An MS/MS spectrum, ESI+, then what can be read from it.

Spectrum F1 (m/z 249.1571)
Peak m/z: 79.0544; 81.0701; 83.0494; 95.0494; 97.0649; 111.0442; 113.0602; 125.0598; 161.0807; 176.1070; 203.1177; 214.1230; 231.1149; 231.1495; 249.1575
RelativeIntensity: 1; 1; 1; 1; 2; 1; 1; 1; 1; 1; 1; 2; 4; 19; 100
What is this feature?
The ion is C12H22N2NaO2+. This ion alone may not settle the call. Retention time: 133 s.

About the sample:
Source given for the study: environmental samples
Instrument: Q Exactive
Study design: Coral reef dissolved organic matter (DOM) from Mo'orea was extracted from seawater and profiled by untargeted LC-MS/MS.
Method: Q Exactive LC-MS/MS, PPL extract
Material: seawater DOM (PPL extract)
Setting: coral reef, Mo'orea
Title: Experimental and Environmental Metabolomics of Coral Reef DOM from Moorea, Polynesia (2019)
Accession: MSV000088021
